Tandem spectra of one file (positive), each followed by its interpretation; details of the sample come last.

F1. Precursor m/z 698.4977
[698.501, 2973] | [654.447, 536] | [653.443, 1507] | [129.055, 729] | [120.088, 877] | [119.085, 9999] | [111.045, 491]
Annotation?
Best ion formula, uncertain: C42H68NO7+. This scan alone may not settle the call. (p = 0.67). Observed at 19.5 min.
Possible structures for C42H64O7 [M+NH4]+ (probability): CCCCCCCCCCCCCCCCCC(=O)OCC(O)C1OC(c2ccc(C)c(C)c2)OC2COC(c3ccc(C)c(C)c3)OC21 21%; not listed 79%
Assigned peaks: 111.045 C6H7O2+; 119.085 C9H11+; 129.055 C6H9O3+; 653.443 C40H61O7+ loss of C2H7N; 698.501 C42H68NO7+ precursor

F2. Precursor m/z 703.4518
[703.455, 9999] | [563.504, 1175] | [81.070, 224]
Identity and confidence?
Best ion formula, uncertain: C42H64NaO7+. This scan alone may not settle the call. Observed at 20.1 min.

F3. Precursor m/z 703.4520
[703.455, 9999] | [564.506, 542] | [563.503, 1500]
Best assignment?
Best ion formula, uncertain: C42H64NaO7+. This scan alone may not settle the call. Observed at 20.1 min.

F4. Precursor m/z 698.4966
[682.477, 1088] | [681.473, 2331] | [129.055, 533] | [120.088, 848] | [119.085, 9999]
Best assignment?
Ion C42H68NO7+, likely [M+NH4]+ of C42H64O7; structure open. (p = 0.72). Observed at 20.3 min.
Possible structures for C42H64O7 [M+NH4]+ (probability): CCCCCCCCCCCCCCCCCC(=O)OCC(O)C1OC(c2ccc(C)c(C)c2)OC2COC(c3ccc(C)c(C)c3)OC21 33%; not listed 67%
Assigned peaks: 119.085 C9H11+; 129.055 C6H9O3+; 681.473 C42H65O7+ loss of NH3

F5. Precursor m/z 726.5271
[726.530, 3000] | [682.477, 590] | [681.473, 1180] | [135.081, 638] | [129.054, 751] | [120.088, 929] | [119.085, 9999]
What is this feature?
Neutral losses: C2H7N to 681.473. Small ions: 135.081 C9H11O+, 119.085 C9H11+. Observed at 20.3 min.

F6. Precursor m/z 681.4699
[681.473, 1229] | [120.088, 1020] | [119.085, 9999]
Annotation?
Best ion formula, uncertain: C42H65O7+. This ion alone may not settle the call. (p = 0.71). Observed at 20.3 min.
Assigned peaks: 119.085 C9H11+; 681.473 C42H65O7+ precursor

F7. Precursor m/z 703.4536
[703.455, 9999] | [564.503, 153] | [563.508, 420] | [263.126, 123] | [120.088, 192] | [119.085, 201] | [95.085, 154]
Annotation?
Best ion formula, uncertain: C42H64NaO7+. This scan alone may not settle the call. Observed at 20.3 min.

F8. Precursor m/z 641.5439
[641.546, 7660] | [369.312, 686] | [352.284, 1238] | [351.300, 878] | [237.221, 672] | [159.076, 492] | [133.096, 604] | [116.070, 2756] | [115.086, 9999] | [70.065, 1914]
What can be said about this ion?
Ion C37H73N2O6+, likely [M+H]+ of C37H72N2O6; structure open. Likely class: Carboxylic acids and derivatives. (p = 0.84). Observed at 22.8 min.
Assigned peaks: 70.065 C4H8N+; 115.086 C5H11N2O+; 116.070 C5H10NO2+; 159.076 C6H11N2O3+; 237.221 C16H29O+; 351.300 C21H39N2O2+; 352.284 C21H38NO3+; 369.312 C21H41N2O3+; 641.546 C37H73N2O6+ precursor

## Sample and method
Species: Burkholderia
Mass spectrometer: impact
Preparation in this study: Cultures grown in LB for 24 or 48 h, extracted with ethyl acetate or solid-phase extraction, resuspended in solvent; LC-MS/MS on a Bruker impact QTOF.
Medium: LB
Time: 24 h
Strain: Burkholderia thailandensis E264
Extract: solid-phase extraction
Dataset: Burkholderia trimethoprim LB
Keywords: Burkholderia, Trimethoprim
